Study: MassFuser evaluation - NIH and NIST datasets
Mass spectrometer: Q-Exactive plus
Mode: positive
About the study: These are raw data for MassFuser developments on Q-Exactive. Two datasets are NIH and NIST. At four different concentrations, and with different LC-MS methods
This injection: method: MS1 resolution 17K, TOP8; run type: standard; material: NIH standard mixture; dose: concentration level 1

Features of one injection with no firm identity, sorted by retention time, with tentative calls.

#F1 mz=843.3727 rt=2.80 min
(119.0854, 2) (131.0855, 2) (143.0854, 8)(C11H11+) (155.0314, 2) (157.1015, 3) (183.1171, 19)(C14H15+) (201.1275, 7)(C14H17O+) (211.1112, 6)(C15H15O+) (229.1226, 3) (279.1583, 3) (301.1401, 58)(C16H22NaO4+) (302.1419, 6) (433.1834, 100) (434.1877, 13)
Result: Tentatively C=CC1(C)CC(OC(=O)C(=C)C(O)CO)C(C(=C)C(=O)OC)C(O)C1C(=C)CO or a related isomer (C21H30O8, [2M+Na]+). Likely class: Prenol lipids. Another ion of the same compound would help confirm this.

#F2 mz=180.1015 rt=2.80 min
(56.9653, 10) (61.0111, 10) (79.0544, 8)(C6H7+ loss of C4H7NO2) (84.9598, 62) (91.0543, 11)(C7H7+ loss of C3H7NO2) (102.9702, 11) (107.0855, 12)(C8H11+ loss of C2H3NO2) (121.0644, 13)(C8H9O+ loss of C2H5NO) (135.0804, 10)(C9H11O+ loss of CH3NO) (152.1069, 100)(C9H14NO+ loss of CO) (157.0108, 28) (162.9733, 8) (174.9843, 10) (180.1017, 70)(precursor)
Result: Likely fusaric acid, CCCCc1ccc(C(=O)O)nc1 or a close isomer (C10H13NO2, [M+H]+).
Ranked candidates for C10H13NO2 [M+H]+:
fusaric acid, CCCCc1ccc(C(=O)O)nc1, p=0.33
none of these, p=0.67

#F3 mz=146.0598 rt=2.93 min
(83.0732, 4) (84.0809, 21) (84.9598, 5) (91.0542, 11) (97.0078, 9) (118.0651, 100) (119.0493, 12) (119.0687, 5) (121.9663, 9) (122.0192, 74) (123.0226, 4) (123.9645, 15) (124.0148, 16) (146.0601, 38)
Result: Neutral losses: HCN to 119.0493, CO to 118.0651. Low-mass fragments fit 118.0651 C8H8N+, 91.0542 C7H7+, 84.0809 C5H10N+. Often a marker: 84.0809 (lysine or pipecolate immonium); isomers are possible.

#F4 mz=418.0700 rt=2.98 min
(84.0444, 4)(C4H6NO+) (88.0393, 18)(C3H6NO2+) (130.0499, 19)(C5H8NO3+) (147.0443, 3) (162.0217, 3) (177.0547, 3) (257.0809, 5)(C15H13O4+ loss of C3H3N3O3S) (262.0169, 3) (267.0641, 3) (289.0272, 100)(C13H9N2O4S+ loss of C5H7NO3) (290.0302, 9) (418.0692, 8)(precursor)
Result: Tentatively Grixazone b, CC(=O)NC(CSc1c2nc3cc(C(=O)O)ccc3oc-2cc(=O)c1N)C(=O)O (C18H15N3O7S, [M+H]+).
Ranked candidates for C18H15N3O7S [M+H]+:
Grixazone b, CC(=O)NC(CSc1c2nc3cc(C(=O)O)ccc3oc-2cc(=O)c1N)C(=O)O, p=0.56
none of these, p=0.44

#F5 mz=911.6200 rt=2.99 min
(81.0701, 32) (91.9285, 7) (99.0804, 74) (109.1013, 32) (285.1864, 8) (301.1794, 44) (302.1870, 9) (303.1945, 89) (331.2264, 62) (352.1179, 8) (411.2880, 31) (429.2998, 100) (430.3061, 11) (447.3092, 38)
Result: Low-mass fragments fit 109.1013 C8H13+, 81.0701 C6H9+.

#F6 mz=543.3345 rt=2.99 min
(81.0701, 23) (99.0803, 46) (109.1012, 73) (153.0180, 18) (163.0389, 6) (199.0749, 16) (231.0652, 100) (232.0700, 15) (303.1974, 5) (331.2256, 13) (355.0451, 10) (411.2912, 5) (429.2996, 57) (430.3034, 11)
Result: Low-mass fragments fit 109.1012 C8H13+, 81.0701 C6H9+.

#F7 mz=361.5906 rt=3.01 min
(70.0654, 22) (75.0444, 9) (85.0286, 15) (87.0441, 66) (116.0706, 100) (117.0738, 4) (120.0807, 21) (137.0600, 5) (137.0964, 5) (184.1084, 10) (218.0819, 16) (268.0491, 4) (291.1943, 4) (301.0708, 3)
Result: Low-mass fragments fit 137.0964 C9H13O+, 120.0807 C8H10N+, 116.0706 C5H10NO2+, 87.0441 C4H7O2+, 85.0286 C4H5O2+, 75.0444 C3H7O2+, 70.0654 C4H8N+. Often a marker: 120.0807 (phenylalanine immonium), 70.0654 (proline immonium); isomers are possible.

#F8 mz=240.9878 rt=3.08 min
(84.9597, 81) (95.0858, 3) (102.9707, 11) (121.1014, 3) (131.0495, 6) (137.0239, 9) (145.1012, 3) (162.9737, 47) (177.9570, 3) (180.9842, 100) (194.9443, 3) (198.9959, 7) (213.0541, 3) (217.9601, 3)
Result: Reads as inorganic or metal-containing ion.

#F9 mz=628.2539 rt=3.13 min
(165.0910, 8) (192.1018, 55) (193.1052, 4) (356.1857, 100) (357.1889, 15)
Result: Ranked ion formulas (unconfirmed): C36H38NO9+ (score 0.43, explains 93%); C24H42N3O16+ (score 0.13, explains 100%).

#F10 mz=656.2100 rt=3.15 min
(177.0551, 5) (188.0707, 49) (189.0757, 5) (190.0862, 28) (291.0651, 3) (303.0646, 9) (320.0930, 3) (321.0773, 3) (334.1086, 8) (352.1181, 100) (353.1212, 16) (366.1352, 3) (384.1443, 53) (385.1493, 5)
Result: Ranked ion formulas (unconfirmed): C34H35NNaO11+ (score 0.13, explains 100%).

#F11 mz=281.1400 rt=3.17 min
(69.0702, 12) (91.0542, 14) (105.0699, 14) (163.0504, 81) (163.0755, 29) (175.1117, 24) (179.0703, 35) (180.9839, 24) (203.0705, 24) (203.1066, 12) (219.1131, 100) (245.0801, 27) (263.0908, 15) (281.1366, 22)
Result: Low-mass fragments fit 105.0699 C8H9+, 91.0542 C7H7+, 69.0702 C5H9+.

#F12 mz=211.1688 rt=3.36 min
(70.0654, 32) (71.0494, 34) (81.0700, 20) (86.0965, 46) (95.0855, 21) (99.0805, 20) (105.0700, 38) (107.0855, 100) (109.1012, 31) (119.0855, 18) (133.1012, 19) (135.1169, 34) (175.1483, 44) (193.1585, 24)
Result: Neutral losses: H2O to 193.1585, 2 H2O to 175.1483. Low-mass fragments fit 135.1169 C10H15+, 109.1012 C8H13+, 107.0855 C8H11+, 99.0805 C6H11O+, 95.0855 C7H11+, 81.0700 C6H9+, 71.0494 C4H7O+.

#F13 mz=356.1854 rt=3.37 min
(79.0544, 6)(C6H7+) (81.0700, 7)(C6H9+) (95.0491, 3) (97.0287, 4) (111.0804, 38)(C7H11O+) (117.0700, 3) (145.0650, 4)(C10H9O+) (163.0754, 3) (165.0910, 20)(C10H13O2+ loss of C11H13NO2) (192.1019, 100)(C11H14NO2+ loss of C10H12O2) (193.1052, 5) (270.0870, 35) (340.1277, 6) (356.1855, 100)(precursor)
Result: Composition C21H26NO4+; not identified further. A better scan would help confirm this.

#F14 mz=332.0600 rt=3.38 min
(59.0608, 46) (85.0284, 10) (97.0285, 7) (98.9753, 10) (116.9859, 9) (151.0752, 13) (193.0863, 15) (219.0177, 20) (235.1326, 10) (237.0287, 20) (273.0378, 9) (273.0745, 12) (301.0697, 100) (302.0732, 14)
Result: Low-mass fragments fit 97.0285 C5H5O2+, 85.0284 C4H5O2+, 59.0608 C2H7N2+.

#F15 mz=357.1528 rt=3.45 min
(79.0544, 18)(C6H7+) (81.0700, 21)(C6H9+) (95.0490, 10)(C6H7O+) (97.0284, 11)(C5H5O2+ (*C1CC=CC(=O)O1)) (109.0648, 5)(C7H9O+) (111.0804, 100)(C7H11O+) (117.0698, 7)(C9H9+) (145.0648, 10)(C10H9O+) (163.0755, 9)(C10H11O2+ loss of C7H14O6) (165.0909, 10)(C10H13O2+ loss of C7H12O6) (192.1018, 60) (193.1053, 13) (205.0861, 10)(C12H13O3+ loss of C5H12O5) (223.0968, 7)(C12H15O4+ loss of C5H10O4)
Result: Likely COC(C=CC(OC(C)=O)C(C)OC(C)=O)C(O)C1CC=CC(=O)O1 (C17H24O8, [M+H]+).
Ranked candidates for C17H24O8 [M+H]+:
COC(C=CC(OC(C)=O)C(C)OC(C)=O)C(O)C1CC=CC(=O)O1, p=0.84
none of these, p=0.16

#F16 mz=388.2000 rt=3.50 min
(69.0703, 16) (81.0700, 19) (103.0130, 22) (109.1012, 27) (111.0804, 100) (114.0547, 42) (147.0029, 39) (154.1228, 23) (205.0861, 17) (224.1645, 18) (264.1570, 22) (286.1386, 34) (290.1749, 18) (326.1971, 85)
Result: Low-mass fragments fit 154.1228 C9H16NO+, 114.0547 C5H8NO2+, 109.1012 C8H13+, 81.0700 C6H9+, 69.0703 C5H9+.

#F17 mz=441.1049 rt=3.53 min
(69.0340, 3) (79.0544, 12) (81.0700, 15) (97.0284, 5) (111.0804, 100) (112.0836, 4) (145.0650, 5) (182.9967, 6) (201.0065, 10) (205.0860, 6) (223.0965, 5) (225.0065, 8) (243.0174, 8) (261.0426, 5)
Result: Ranked ion formulas (unconfirmed): C16H25O12S+ (score 0.85, explains 96%). Assuming C16H25O12S+: peaks explained: 261.0426 C10H13O6S+, 243.0174 C6H11O8S+, 225.0065 C6H9O7S+, 223.0965 C12H15O4+, 205.0860 C12H13O3+, 201.0065 C4H9O7S+, 182.9967 C4H7O6S+, 145.0650 C10H9O+, 111.0804 C7H11O+, 97.0284 C5H5O2+, 81.0700 C6H9+, 79.0544 C6H7+.

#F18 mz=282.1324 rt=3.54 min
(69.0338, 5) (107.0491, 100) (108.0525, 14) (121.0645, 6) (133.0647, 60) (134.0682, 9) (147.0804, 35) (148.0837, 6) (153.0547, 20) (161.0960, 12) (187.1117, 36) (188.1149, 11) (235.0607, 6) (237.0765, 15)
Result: Low-mass fragments fit 153.0547 C8H9O3+, 69.0338 C4H5O+. Ranked ion formulas (unconfirmed): C14H20NO5+ (score 0.15, explains 69%).

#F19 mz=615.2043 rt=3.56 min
(79.0543, 3) (81.0700, 3) (111.0805, 25)(C7H11O+) (145.0650, 2) (149.0210, 8)(C6H6NaO3+) (193.0472, 2) (259.0582, 2) (259.0935, 2) (275.1257, 2) (287.0889, 4) (319.1150, 65)(C15H20NaO6+) (320.1190, 6) (379.1366, 100)(C17H24NaO8+) (380.1397, 10)
Result: Tentative composition C29H36NaO13+.
Ranked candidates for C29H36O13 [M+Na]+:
CCCCOC(=O)C1(OC(C)=O)CC(OC(C)=O)C(OC(C)=O)C(OC(=O)C=Cc2ccc(OC(C)=O)c(OC)c2)C1, p=0.30
CCCCOC(=O)C1(OC(C)=O)CC(OC(C)=O)C(OC(=O)C=Cc2ccc(OC(C)=O)c(OC)c2)C(OC(C)=O)C1, p=0.20
none of these, p=0.50

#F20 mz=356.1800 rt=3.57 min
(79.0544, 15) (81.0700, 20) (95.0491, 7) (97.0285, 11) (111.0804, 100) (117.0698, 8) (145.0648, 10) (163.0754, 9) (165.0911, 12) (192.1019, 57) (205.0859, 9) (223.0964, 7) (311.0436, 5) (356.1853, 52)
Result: Low-mass fragments fit 117.0698 C9H9+, 97.0285 C5H5O2+, 81.0700 C6H9+, 79.0544 C6H7+.

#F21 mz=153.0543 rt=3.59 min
(68.9974, 4)(C3HO2+ loss of C5H8O) (69.0338, 12)(C4H5O+ loss of C4H4O2) (69.0701, 6)(C5H9+ loss of C3O3) (79.0545, 4)(C6H7+ loss of C2H2O3) (95.0855, 3) (97.0649, 5)(C6H9O+ loss of C2O2) (98.0964, 4) (107.0490, 4)(C7H7O+ loss of CH2O2) (109.1012, 12) (111.0442, 5)(C6H7O2+ loss of C2H2O) (125.0598, 12)(C7H9O2+ loss of CO) (135.0440, 9)(C8H7O2+ loss of H2O) (137.0961, 3) (153.0547, 100)(precursor)
Result: Composition C8H9O3+; not identified further.

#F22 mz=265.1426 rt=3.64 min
(97.0284, 52)(C5H5O2+ loss of C10H16O2) (105.0698, 22)(C8H9+ loss of C7H12O4) (109.0648, 40)(C7H9O+ loss of C8H12O3) (117.0699, 53)(C9H9+ loss of C6H12O4) (147.0803, 20)(C10H11O+ loss of C5H10O3) (151.0389, 25)(C8H7O3+ loss of C7H14O) (165.0547, 41)(C9H9O3+ loss of C6H12O) (175.0389, 19) (191.0701, 26)(C11H11O3+ loss of C4H10O) (205.0495, 37) (205.0859, 27)(C12H13O3+ loss of C3H8O) (233.0444, 95) (247.1326, 100)(C15H19O3+ loss of H2O) (265.1428, 37)(precursor)
Result: C15H21O4+; most likely C15H20O4 as [M+H]+. No structure assigned.
Ranked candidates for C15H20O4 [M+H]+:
Engyodontiumone J, CC(=CCCC(C)(C)O)c1ccc(C(=O)O)cc1O, p=0.05
7-deoxy-7,14-didehydro-12-hydroxysydonic acid, C=C(CCCC(C)CO)c1ccc(C(=O)O)cc1O, p=0.05
none of these, p=0.90

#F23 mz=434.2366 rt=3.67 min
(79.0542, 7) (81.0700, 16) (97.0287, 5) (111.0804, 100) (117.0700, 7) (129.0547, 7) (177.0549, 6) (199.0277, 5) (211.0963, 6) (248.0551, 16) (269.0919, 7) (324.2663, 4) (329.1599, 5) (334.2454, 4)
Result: Low-mass fragments fit 129.0547 C6H9O3+, 117.0700 C9H9+, 81.0700 C6H9+, 79.0542 C6H7+.

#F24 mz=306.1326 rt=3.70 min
(85.0650, 9)(C5H9O+) (120.0809, 9)(C8H10N+ loss of C8H10O5) (177.0545, 9)(C10H9O3+ loss of C6H11NO2) (199.0388, 15) (203.0342, 21)(C11H7O4+ loss of C5H13NO) (207.0132, 9) (215.0703, 5)(C13H11O3+ loss of C3H9NO2) (220.0966, 19)(C12H14NO3+ loss of C4H6O2) (237.1241, 14) (238.1074, 100)(C12H16NO4+ loss of C4H4O) (239.1109, 5) (253.0852, 9)(C16H13O3+ loss of 2 H2O + NH3) (271.0963, 12)(C16H15O4+ loss of H2O + NH3) (274.1069, 45)(C15H16NO4+ loss of CH4O)
Result: Tentative composition C16H20NO5+.
Ranked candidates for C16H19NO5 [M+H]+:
COC(=O)C1=C(C(=O)OC)C2C=CC1C1(C)N=C(OC)C21C, p=0.07
CCOC(=O)C1=C(C)NC(C)=C(C(=O)OC)C1c1ccco1, p=0.06
none of these, p=0.87

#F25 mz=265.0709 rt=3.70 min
(109.1012, 6) (159.0803, 6)(C11H11O+ loss of C2H2O5) (166.0844, 8) (175.0389, 18)(C10H7O3+ loss of C3H6O3) (181.0858, 5)(C10H13O3+ loss of C3O3) (191.0696, 3) (205.0497, 37)(C11H9O4+ loss of C2H4O2) (206.0532, 3) (218.0211, 3) (229.1222, 6) (233.0443, 100)(C12H9O5+ loss of CH4O) (234.0474, 6) (247.1335, 6) (265.0704, 75)(precursor)
Result: Tentative composition C13H13O6+.

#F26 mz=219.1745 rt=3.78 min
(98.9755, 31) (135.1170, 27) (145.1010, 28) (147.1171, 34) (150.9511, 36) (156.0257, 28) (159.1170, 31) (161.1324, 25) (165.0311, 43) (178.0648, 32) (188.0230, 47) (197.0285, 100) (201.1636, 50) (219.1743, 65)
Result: Composition C15H23O+; not identified further.

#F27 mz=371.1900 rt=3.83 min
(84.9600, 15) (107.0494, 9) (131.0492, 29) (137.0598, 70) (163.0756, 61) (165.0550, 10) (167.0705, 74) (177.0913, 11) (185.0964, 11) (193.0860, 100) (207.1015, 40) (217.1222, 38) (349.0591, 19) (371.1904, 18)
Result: Low-mass fragments fit 107.0494 C7H7O+. Ranked ion formulas (unconfirmed): C15H31O10+ (score 0.26, explains 73%); C19H31O5S+ (score 0.13, explains 80%).

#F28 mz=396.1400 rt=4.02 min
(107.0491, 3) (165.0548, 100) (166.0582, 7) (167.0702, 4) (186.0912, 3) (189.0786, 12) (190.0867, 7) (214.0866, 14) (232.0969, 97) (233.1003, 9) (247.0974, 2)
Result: Ranked ion formulas (unconfirmed): C17H22N3O8+ (score 0.79, explains 100%). Top candidate: [M+H]+ of C17H21N3O8. Assuming C17H22N3O8+: main product ions: 232.0969 C13H14NO3+, 214.0866 C13H12NO2+, 190.0867 C11H12NO2+, 167.0702 C9H11O3+, 165.0548 C9H9O3+.

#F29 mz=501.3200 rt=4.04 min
(67.0547, 18)(C5H7+) (93.0697, 26)(C7H9+) (95.0493, 53)(C6H7O+) (97.0650, 58)(C6H9O+) (107.0856, 14)(C8H11+) (111.0805, 100)(C7H11O+) (123.0805, 18)(C8H11O+) (133.1014, 15)(C10H13+) (147.0441, 35)(C9H7O2+) (161.0962, 31)(C11H13O+) (163.0395, 16)(C9H7O3+) (171.1166, 30)(C13H15+) (173.1325, 17)(C13H17+) (483.3107, 35)(C30H43O5+ loss of H2O)
Result: Tentatively Cucurbitacin F, CC(C)(O)C=CC(=O)C(C)(O)C1C(O)CC2(C)C3CC=C4C(CC(O)C(O)C4(C)C)C3(C)C(=O)CC12C or a related isomer (C30H46O7, [M+H-H2O]+). Likely class: Steroids and steroid derivatives.
Ranked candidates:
Cucurbitacin F, CC(C)(O)C=CC(=O)C(C)(O)C1C(O)CC2(C)C3CC=C4C(CC(O)C(O)C4(C)C)C3(C)C(=O)CC12C as [M+H-H2O]+, p=0.43
CC(C)C=CC(=O)C(C)(O)C1C(O)CC2(C)C3CC=C4C(CC(O)C(=O)C4(C)C)C3(C)C(=O)CC12C as [M+H]+, p=0.07
CC(C)(O)C=CC(=O)C(C)(O)C1C(O)CC2(C)C3CC=C4C(CCC(O)C4(C)C)C3(CO)C(=O)CC12C as [M+H-H2O]+, p=0.06
11-Deoxocucurbitacin I, CC(C)(O)C=CC(=O)C(C)(O)C1C(O)CC2(C)C3CC=C4C(C=C(O)C(=O)C4(C)C)C3(C)CCC12C as [M+H]+, p=0.05
CC(C)(O)C=CC(=O)C(C)(O)C1C(O)CC2(C)C3CC=C4C(C=CC(O)C4(C)C)C3(C)C(=O)CC12C as [M+H]+ (in silico), p=0.03
none of these, p=0.36
